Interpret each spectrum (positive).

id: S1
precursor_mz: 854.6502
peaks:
  347.2739: 12.8
  365.2821: 100.0  # C26H37O+
  366.2855: 26.4
  367.2943: 8.9  # C26H39O+
  383.2926: 62.5  # C26H39O2+
  384.2958: 16.2
  385.3047: 5.3  # C26H41O2+
  401.3023: 16.0  # C26H41O3+
  441.2940: 10.6  # C28H41O4+
  459.3094: 5.2  # C28H43O5+
Best ion formula, uncertain: C52H88NO8+. Another ion of the same compound would help confirm this. It comes off at 339 s.

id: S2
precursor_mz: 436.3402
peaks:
  113.0934: 10.2
  145.1002: 10.8  # C11H13+
  157.1004: 12.1  # C12H13+
  159.1144: 8.5  # C12H15+
  183.1162: 8.3  # C14H15+
  197.1339: 13.8
  211.1477: 16.2  # C16H19+
  213.1623: 7.9  # C16H21+
  225.1621: 21.7  # C17H21+
  239.1777: 14.3  # C18H23+
  252.1841: 11.0
  253.1921: 9.0
  293.2255: 7.5
  347.2719: 12.4  # C26H35+
  365.2824: 100.0  # C26H37O+
  366.2858: 24.2
  367.2939: 10.8
  383.2928: 15.3  # C26H39O2+
Best ion formula, uncertain: C26H46NO4+. Class: Steroids and steroid derivatives. It comes off at 339 s.

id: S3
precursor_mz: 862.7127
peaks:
  113.0935: 4.3
  349.2869: 4.4  # C26H37+
  351.3031: 38.1  # C26H39+
  352.3078: 11.6
  367.2970: 23.3  # C26H39O+
  368.3007: 7.9
  369.3129: 100.0  # C26H41O+
  370.3166: 28.9
  385.3073: 27.7  # C26H41O2+
  386.3129: 9.7
  387.3238: 56.7  # C26H43O2+
  388.3276: 16.0
  403.3201: 5.3  # C26H43O3+
  405.3339: 5.6  # C26H45O3+
  440.3701: 7.7  # C26H50NO4+
  441.2968: 7.2  # C28H41O4+
  443.3120: 13.7  # C28H43O4+
  445.3267: 5.9  # C28H45O4+
Likely formula C26H46O4 ([2M+NH4]+, ion C52H96NO8+). Class: Steroids and steroid derivatives. Another ion of the same compound would help confirm this. It comes off at 343 s.

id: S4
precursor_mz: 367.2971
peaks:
  107.0865: 54.9  # C8H11+
  133.0998: 61.4  # C10H13+
  145.1001: 56.2  # C11H13+
  147.1163: 58.5  # C11H15+
  159.1163: 79.3  # C12H15+
  185.1319: 78.7  # C14H17+
  187.1496: 100.0
  197.1338: 47.6
  199.1469: 61.8  # C15H19+
  201.1622: 78.2  # C15H21+
  213.1633: 87.5  # C16H21+
  215.1814: 47.8
  227.1803: 50.9  # C17H23+
  239.1802: 63.9  # C18H23+
  241.1944: 56.7  # C18H25+
  295.2390: 69.9  # C22H31+
  349.2852: 51.9  # C26H37+
  367.2992: 93.0  # C26H39O+ (precursor)
Best ion formula, uncertain: C26H39O+. It comes off at 346 s.

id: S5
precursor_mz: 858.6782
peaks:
  349.2858: 14.7  # C26H37+
  365.2819: 11.9  # C26H37O+
  367.2966: 76.3  # C26H39O+
  368.3039: 21.2
  369.3106: 8.8  # C26H41O+
  383.2929: 29.2  # C26H39O2+
  384.2994: 8.2
  385.3080: 100.0  # C26H41O2+
  386.3105: 22.2
  387.3120: 7.6
  403.3226: 17.9
  404.3212: 7.5
  436.3423: 9.0  # C26H46NO4+
  437.3382: 7.9  # C30H45O2+
  438.3525: 13.6  # C26H48NO4+
  441.2951: 61.2  # C28H41O4+
  442.3022: 12.4
  443.3088: 26.1  # C28H43O4+
Likely formula C26H44O4 ([2M+NH4]+, ion C52H92NO8+). Another ion of the same compound would help confirm this. It comes off at 349 s.

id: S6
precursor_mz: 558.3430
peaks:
  126.0207: 92.2  # C2H8NO3S+
  135.1158: 36.3  # C10H15+
  147.1162: 42.7  # C11H15+
  161.1316: 61.4  # C12H17+
  201.1645: 46.9
  215.1795: 61.1
  236.0576: 92.0  # C8H14NO5S+
  253.1964: 38.3  # C16H29S+
  255.2071: 91.3  # C19H27+
  283.2400: 43.3  # C21H31+
  323.2704: 53.6
  379.2894: 49.1
  381.2956: 62.6  # C23H41O4+
  502.3015: 39.6
  504.3126: 100.0  # C29H46NO4S+
  505.3228: 51.3
  522.3199: 74.8  # C29H48NO5S+
  523.3261: 36.9
Likely formula C29H51NO7S ([M+H]+, ion C29H52NO7S+). Class: Steroids and steroid derivatives. It comes off at 350 s.
Possible structures for C29H51NO7S [M+H]+ (probability): 0.08 CC(CCC(O)C(C)C(=O)NCCS(=O)(=O)O)C1CCC2C3C(O)CC4CC(O)CCC4(C)C3CCC12C (in silico) | 0.04 CC(CCC(O)C(C)C(=O)NCCS(=O)(=O)O)C1CCC2C3CCC4CC(O)CCC4(C)C3CC(O)C12C (in silico) | 0.88 none of these

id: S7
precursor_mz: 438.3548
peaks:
  135.1161: 17.1  # C10H15+
  145.0988: 21.6  # C11H13+
  173.1330: 18.6  # C13H17+
  187.1485: 20.7  # C14H19+
  199.1474: 22.0  # C15H19+
  201.1629: 23.1  # C15H21+
  213.1650: 19.2
  227.1818: 19.2
  241.1954: 23.8
  253.1904: 21.2
  295.2376: 31.0
  313.2516: 21.9
  349.2871: 31.9  # C26H37+
  367.2963: 100.0  # C26H39O+
  368.3023: 23.5
  369.3116: 19.2
  383.2909: 20.2
  385.3116: 28.7  # C26H41O2+
Best ion formula, uncertain: C26H48NO4+. Class: Steroids and steroid derivatives. It comes off at 350 s.
Possible structures for C26H44O4 [M+NH4]+ (probability): 0.04 CCC(=O)CCC(C)C1CCC2C3C(O)CC4CC(O)CCC4(C)C3CC(O)C12C | 0.04 Dihomoursodeoxycholic acid, CC(CCCCC(=O)O)C1CCC2C3C(O)CC4CC(O)CCC4(C)C3CCC12C | 0.04 CC(CCCCC(=O)O)C1CCC2C1C(C)CC1C2C(O)CC2CC(O)CCC21C | 0.88 none of these

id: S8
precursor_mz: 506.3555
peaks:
  104.1055: 66.4  # C5H14NO+
  109.0990: 7.4  # C8H13+
  119.0852: 6.3  # C9H11+
  124.9952: 21.3
  135.1142: 9.3  # C10H15+
  147.1147: 6.9  # C11H15+
  161.1309: 10.1  # C12H17+
  163.1448: 7.1
  184.0718: 100.0  # C5H15NO4P+
  189.1585: 7.0
  243.2095: 6.5  # C18H27+
  353.3185: 37.5
  354.3183: 9.2
  371.3238: 7.0
  409.3052: 6.3  # C21H46O5P+
  411.3155: 9.8
  429.3383: 7.8
  506.3578: 20.6  # C26H53NO6P+ (precursor)
Best ion formula, uncertain: C26H53NO6P+. Class: Glycerophospholipids. It comes off at 352 s.

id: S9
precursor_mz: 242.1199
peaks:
  125.9983: 13.4  # C5H4NOS+
  127.0075: 8.4
  128.0157: 19.7  # C5H6NOS+
  140.0145: 70.7  # C6H6NOS+
  141.0204: 5.5
  144.0114: 8.8  # C5H6NO2S+
  154.0321: 32.5  # C7H8NOS+
  155.0330: 4.1
  168.0488: 30.5
  169.0516: 4.3
  210.0943: 100.0  # C11H16NOS+
  211.0947: 18.0
  228.1024: 35.7  # C11H18NO2S+
Likely formula C12H19NO2S ([M+H]+, ion C12H20NO2S+). It comes off at 353 s.
Possible structures for C12H19NO2S [M+H]+ (probability): 0.07 CCCCCC(=O)OCCc1scnc1C | 0.04 methyl 2-amino-4-hexylthiophene-3-carboxylate, CCCCCCc1csc(N)c1C(=O)OC | 0.89 none of these

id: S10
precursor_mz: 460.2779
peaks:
  120.9622: 7.6
  146.0004: 5.8  # C4H5NO3P+
  159.1147: 4.3
  176.9908: 66.2  # C3H7NaO5P+
  177.9964: 4.9
  194.9982: 8.1
  337.2832: 5.3  # C18H42O3P+
  338.2698: 5.3
  399.2225: 12.5  # C19H37NaO5P+
  417.2367: 100.0  # C19H39NaO6P+
  418.2386: 24.0
  419.2471: 5.4  # C19H41NaO6P+
  451.2231: 4.0
  460.2817: 4.4  # C21H44NNaO6P+ (precursor)
A weak lead: LPE O-16:1, C21H44NO6P, [M+Na]+. It comes off at 360 s.

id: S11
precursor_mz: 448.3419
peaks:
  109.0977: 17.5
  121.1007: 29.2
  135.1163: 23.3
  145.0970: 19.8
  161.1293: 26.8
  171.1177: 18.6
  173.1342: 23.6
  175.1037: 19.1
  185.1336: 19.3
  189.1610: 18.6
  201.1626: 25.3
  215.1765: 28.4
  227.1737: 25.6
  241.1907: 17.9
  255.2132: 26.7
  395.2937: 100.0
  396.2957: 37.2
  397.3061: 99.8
Best ion formula, uncertain: C27H46NO4+. It comes off at 363 s.

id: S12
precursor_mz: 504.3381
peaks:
  104.1069: 28.7  # C5H14NO+
  146.9802: 14.0  # C2H5NaO4P+
  184.0692: 4.0
  351.2930: 4.6
  409.3089: 4.9
  443.2515: 26.9
  444.2444: 9.6
  445.1652: 5.9
  445.2661: 100.0  # C21H43NaO6P+
  446.2700: 28.5
  447.2728: 6.2
  502.3255: 6.8
  504.3430: 5.9  # C24H52NNaO6P+ (precursor)
A weak lead: LPC O-16:0, C24H52NO6P, [M+Na]+. It comes off at 364 s.

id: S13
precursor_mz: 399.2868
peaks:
  119.0859: 39.8  # C9H11+
  131.0846: 29.7  # C10H11+
  145.0983: 28.0
  155.0851: 59.0  # C12H11+
  161.1294: 27.5
  173.0948: 60.7  # C12H13O+
  173.1320: 35.9  # C13H17+
  183.1166: 40.6  # C14H15+
  209.1316: 29.1  # C16H17+
  215.1771: 47.1  # C16H23+
  227.1405: 30.4  # C16H19O+
  227.1770: 27.6  # C17H23+
  239.1803: 26.2  # C18H23+
  255.2115: 27.0  # C19H27+
  323.2363: 44.4  # C23H31O+
  381.2763: 100.0  # C26H37O2+
  382.2838: 30.6
  397.3017: 44.0
Best ion formula, uncertain: C26H39O3+. It comes off at 364 s.

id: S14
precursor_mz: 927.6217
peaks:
  155.0111: 5.3
  173.0163: 5.9
  292.2970: 32.1  # C20H38N+
  293.2992: 5.2
  310.3094: 19.0  # C20H40NO+
  390.2740: 7.3
  446.3055: 13.7
  464.3115: 100.0
  465.3154: 24.9
  466.3158: 5.8
Best ion formula, uncertain: C46H93N2O12P2+. It comes off at 368 s.

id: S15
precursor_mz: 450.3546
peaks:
  121.0990: 9.1  # C9H13+
  133.1012: 8.3  # C10H13+
  135.1166: 8.1  # C10H15+
  145.0993: 8.3  # C11H13+
  149.1314: 9.2  # C11H17+
  161.1305: 11.0  # C12H17+
  163.1475: 10.5  # C12H19+
  201.1598: 9.5
  213.1611: 10.2  # C16H21+
  215.1771: 24.2  # C16H23+
  227.1783: 7.6  # C17H23+
  241.1932: 11.9  # C18H25+
  255.2101: 16.7
  280.2979: 14.2  # C19H38N+
  283.2412: 12.6
  379.3002: 11.3  # C27H39O+
  397.3092: 100.0  # C27H41O2+
  398.3109: 26.6
Likely formula C27H44O4 ([M+NH4]+, ion C27H48NO4+). Class: Steroids and steroid derivatives. It comes off at 369 s.

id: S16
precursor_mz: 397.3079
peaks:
  121.1000: 45.8  # C9H13+
  133.0980: 42.5
  135.1146: 35.0  # C10H15+
  145.0997: 46.5  # C11H13+
  147.1164: 47.6  # C11H15+
  159.1178: 59.2
  161.1327: 45.3  # C12H17+
  173.1340: 67.1
  187.1478: 30.3  # C14H19+
  201.1608: 46.5  # C15H21+
  203.1788: 33.5  # C15H23+
  213.1614: 28.2  # C16H21+
  215.1776: 96.0  # C16H23+
  241.1890: 31.6
  254.2816: 100.0
  255.2032: 35.3
  287.2054: 29.8
  397.3106: 97.8  # C27H41O2+ (precursor)
Ion formula C27H41O2+; adduct and structure open. It comes off at 370 s.

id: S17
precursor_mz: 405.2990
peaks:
  109.1022: 19.2  # C8H13+
  145.1015: 56.2  # C11H13+
  147.1155: 14.1  # C11H15+
  149.1329: 23.7  # C11H17+
  159.1140: 17.4
  199.1421: 25.4
  201.1628: 28.3  # C15H21+
  213.1631: 29.3  # C16H21+
  215.1795: 31.9  # C16H23+
  227.1399: 20.7
  227.1833: 17.0
  259.1710: 15.1
  309.2518: 100.0
  310.2562: 18.7
  337.2417: 15.4
  355.2627: 35.9  # C24H35O2+
  369.2783: 21.5  # C25H37O2+
  374.3181: 14.4
Ion formula C25H41O4+; adduct and structure open. Class: Steroids and steroid derivatives. A better scan would help confirm this. It comes off at 371 s.

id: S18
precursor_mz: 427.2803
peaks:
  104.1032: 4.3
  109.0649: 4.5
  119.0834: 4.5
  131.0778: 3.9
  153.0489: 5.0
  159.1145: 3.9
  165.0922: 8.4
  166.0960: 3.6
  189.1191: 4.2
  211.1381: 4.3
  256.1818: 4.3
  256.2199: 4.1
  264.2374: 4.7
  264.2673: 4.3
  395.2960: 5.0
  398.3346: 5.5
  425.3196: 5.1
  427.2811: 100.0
Ion formula C25H40NaO4+; adduct and structure open. Another ion of the same compound would help confirm this. It comes off at 371 s.

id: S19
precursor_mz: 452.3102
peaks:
  135.1166: 11.3  # C10H15+
  147.1143: 6.6  # C11H15+
  159.1181: 9.6
  161.1334: 12.5
  173.1337: 7.3
  175.1437: 8.7
  183.1196: 6.6
  201.1606: 10.2  # C15H21+
  213.1642: 7.4  # C16H21+
  215.1745: 17.6
  280.2993: 100.0  # C19H38N+
  281.3040: 22.3
  283.2369: 10.8
  298.3086: 20.0  # C19H40NO+
  299.3094: 6.8
  365.2795: 7.1  # C19H42O4P+
  397.3067: 52.0  # C20H46O5P+
  398.3141: 17.5
A weak lead: LPE O-17:1, C22H46NO6P, [M+H]+. A better scan would help confirm this. It comes off at 372 s.

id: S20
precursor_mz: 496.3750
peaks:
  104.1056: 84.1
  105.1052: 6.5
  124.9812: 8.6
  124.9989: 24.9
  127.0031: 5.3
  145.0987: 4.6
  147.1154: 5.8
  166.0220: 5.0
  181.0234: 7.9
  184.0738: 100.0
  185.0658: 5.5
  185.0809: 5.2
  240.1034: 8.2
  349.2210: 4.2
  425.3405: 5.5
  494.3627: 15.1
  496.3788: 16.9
Ion formula C25H55NO6P+; adduct and structure open. It comes off at 378 s.

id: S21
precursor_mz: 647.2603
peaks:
  111.1169: 5.1  # C8H15+
  120.0779: 5.6
  140.0671: 6.1
  149.0207: 5.2
  158.9690: 5.1
  169.0659: 5.4
  184.0660: 5.6
  213.9705: 7.3
  228.0769: 12.9
  272.0356: 6.1
  308.0476: 6.3
  335.1232: 100.0
  335.1754: 6.8
  336.1265: 29.5
  358.1351: 5.3
  367.1792: 5.6
  445.2658: 22.0
  446.2620: 7.2
Best ion formula, uncertain: C38H40NaO8+. It comes off at 379 s.

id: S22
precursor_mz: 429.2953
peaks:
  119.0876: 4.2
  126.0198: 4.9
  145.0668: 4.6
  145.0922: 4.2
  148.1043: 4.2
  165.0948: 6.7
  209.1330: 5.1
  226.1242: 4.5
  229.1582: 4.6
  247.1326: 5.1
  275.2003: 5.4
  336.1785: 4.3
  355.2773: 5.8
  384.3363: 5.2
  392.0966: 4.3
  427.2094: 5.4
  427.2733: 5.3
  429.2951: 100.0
Best ion formula, uncertain: C25H42NaO4+. A better scan would help confirm this. It comes off at 387 s.

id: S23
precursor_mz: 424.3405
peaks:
  121.1047: 13.6
  135.0847: 11.5
  135.1152: 17.1  # C10H15+
  147.1148: 15.9  # C11H15+
  149.1308: 11.4  # C11H17+
  161.1324: 12.0  # C12H17+
  163.1464: 25.5  # C12H19+
  175.1455: 12.9  # C13H19+
  201.1626: 14.7  # C15H21+
  209.1564: 16.0
  215.1786: 15.1  # C16H23+
  229.1933: 14.1  # C17H25+
  243.2135: 14.3
  261.1862: 14.9
  321.2586: 13.7  # C24H33+
  345.2899: 14.0
  371.2919: 100.0  # C25H39O2+
  372.2968: 28.3
[M+NH4]+ of C25H42O4; probably Methyl Deoxycholate, COC(=O)CCC(C)C1CCC2C3CCC4CC(O)CCC4(C)C3CC(O)C12C or a near isomer. Class: Steroids and steroid derivatives. It comes off at 387 s.
Possible structures for C25H42O4 [M+NH4]+ (probability): 0.36 Methyl Deoxycholate, COC(=O)CCC(C)C1CCC2C3CCC4CC(O)CCC4(C)C3CC(O)C12C | 0.08 COC(=O)CCC(C)C1CCC2C3C(O)CC4CC(O)CCC4(C)C3CCC12C | 0.04 COC(=O)CCC(C)C1CCC2C3CC(O)C4CC(O)CCC4(C)C3CCC12C | 0.03 COC(=O)CCC(C)C1CCC2C3CCC4CC(O)CCC4(C)C3C(O)CC12C | 0.49 none of these

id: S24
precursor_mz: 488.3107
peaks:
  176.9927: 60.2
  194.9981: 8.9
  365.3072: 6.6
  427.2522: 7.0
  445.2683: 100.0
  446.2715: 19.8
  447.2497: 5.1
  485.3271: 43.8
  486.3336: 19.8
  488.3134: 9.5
A weak lead: LPE O-18:1, C23H48NO6P, [M+Na]+. It comes off at 391 s.

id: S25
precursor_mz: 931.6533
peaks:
  155.0071: 4.8  # C5H3N2O4+
  294.3146: 29.9  # C20H40N+
  295.3192: 7.1
  312.3246: 19.8  # C20H42NO+
  448.3149: 9.8
  466.3271: 100.0
  467.3289: 22.9
  468.3338: 4.7
Best ion formula, uncertain: C46H97N2O12P2+. It comes off at 392 s.

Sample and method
Source given for the study: animalia
Mass spectrometer: maXis
Preparation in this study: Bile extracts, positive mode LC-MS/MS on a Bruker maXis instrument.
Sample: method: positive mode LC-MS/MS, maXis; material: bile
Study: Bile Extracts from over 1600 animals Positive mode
